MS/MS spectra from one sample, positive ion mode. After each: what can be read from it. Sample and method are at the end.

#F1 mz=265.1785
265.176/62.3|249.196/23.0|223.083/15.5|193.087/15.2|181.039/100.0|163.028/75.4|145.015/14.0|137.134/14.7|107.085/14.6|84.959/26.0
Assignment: Best ion formula, uncertain: C14H26NaO3+. Another ion of the same compound would help confirm this. Some main peaks are unassigned, so the spectrum may be mixed. Elutes at 4.5 min.

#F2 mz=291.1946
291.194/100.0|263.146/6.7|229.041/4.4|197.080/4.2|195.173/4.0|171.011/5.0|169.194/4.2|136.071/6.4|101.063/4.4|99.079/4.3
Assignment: Best ion formula, uncertain: C16H28NaO3+. Another ion of the same compound would help confirm this. Elutes at 4.4 min.

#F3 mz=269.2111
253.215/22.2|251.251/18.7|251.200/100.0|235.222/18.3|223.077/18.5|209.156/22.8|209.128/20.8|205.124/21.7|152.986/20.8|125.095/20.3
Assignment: Best ion formula, uncertain: C16H29O3+. Some main peaks are unassigned, so the spectrum may be mixed. Elutes at 4.5 min.

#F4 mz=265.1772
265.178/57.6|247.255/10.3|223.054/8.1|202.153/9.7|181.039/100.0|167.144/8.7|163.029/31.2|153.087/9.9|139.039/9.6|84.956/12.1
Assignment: Best ion formula, uncertain: C14H26NaO3+. Another ion of the same compound would help confirm this. Some main peaks are unassigned, so the spectrum may be mixed. Elutes at 4.4 min.

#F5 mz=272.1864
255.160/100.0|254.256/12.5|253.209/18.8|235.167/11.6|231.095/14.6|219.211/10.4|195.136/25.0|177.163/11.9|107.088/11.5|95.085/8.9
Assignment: Precursor loses NH3 to 255.160. Ranked ion formulas (unconfirmed): C14H26NO4+ (55% of fragment height). If C14H26NO4+: main product ions: 255.160 C14H23O4+, 195.136 C12H19O2+, 177.163 C13H21+, 107.088 C8H11+, 95.085 C7H11+. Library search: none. Elutes at 4.4 min.

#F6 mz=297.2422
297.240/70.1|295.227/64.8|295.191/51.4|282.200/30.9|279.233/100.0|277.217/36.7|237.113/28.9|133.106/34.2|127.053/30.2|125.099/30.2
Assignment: Best ion formula, uncertain: C18H33O3+. Some main peaks are unassigned, so the spectrum may be mixed. Elutes at 4.4 min.

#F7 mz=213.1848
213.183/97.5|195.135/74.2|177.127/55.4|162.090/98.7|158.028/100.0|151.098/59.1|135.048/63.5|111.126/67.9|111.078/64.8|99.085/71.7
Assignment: Best ion formula, uncertain: C13H25O2+. This scan alone may not settle the call. Elutes at 4.4 min.

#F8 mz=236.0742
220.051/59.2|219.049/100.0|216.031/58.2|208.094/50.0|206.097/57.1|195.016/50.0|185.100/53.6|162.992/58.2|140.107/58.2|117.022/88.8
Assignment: Best ion formula, uncertain: C12H14NO2S+. Some main peaks are unassigned, so the spectrum may be mixed. Elutes at 4.5 min.

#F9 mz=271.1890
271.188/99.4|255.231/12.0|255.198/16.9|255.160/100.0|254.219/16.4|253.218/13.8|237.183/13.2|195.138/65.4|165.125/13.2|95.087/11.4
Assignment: Low-mass fragments fit 95.087 C7H11+. Ranked ion formulas (unconfirmed): C15H27O4+ (49% of fragment height). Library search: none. Elutes at 4.5 min.

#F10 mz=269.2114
269.208/26.8 [precursor]|253.171/13.5|252.207/19.5|251.198/100.0 [C16H27O2+ loss of H2O]|215.175/12.1|189.168/12.6|127.115/15.6|126.135/15.6|121.101/14.3 [C9H13+]|117.091/15.7 [C6H13O2+]
Assignment: Best ion formula, uncertain: C16H29O3+. Estimated probability 0.81. Elutes at 4.4 min.

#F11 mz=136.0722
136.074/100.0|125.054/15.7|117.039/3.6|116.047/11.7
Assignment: Best ion formula, uncertain: C6H11NNaO+. Another ion of the same compound would help confirm this. Elutes at 4.5 min.

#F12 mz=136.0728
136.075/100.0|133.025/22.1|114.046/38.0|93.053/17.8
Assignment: The ion is C6H11NNaO+. Another ion of the same compound would help confirm this. Elutes at 4.5 min.

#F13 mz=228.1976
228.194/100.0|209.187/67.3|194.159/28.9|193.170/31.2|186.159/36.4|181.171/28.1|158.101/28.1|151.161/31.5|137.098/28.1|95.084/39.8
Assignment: Best ion formula, uncertain: C13H26NO2+. This scan alone may not settle the call. Some main peaks are unassigned, so the spectrum may be mixed. Elutes at 4.5 min.

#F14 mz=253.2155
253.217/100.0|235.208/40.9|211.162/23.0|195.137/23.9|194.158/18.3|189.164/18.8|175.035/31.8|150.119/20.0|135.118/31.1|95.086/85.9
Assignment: Best ion formula, uncertain: C16H29O2+. Elutes at 4.5 min.

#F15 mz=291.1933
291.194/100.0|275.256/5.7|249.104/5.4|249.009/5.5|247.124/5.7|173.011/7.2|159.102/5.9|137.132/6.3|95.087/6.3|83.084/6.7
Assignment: Best ion formula, uncertain: C16H28NaO3+. Another ion of the same compound would help confirm this. Elutes at 4.5 min.

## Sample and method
MS platform: maXis
Run type: blank
Method: C18 reverse phase, ESI positive, maXis
Project: Shiseido skin samples
Tags: skin, beauty products
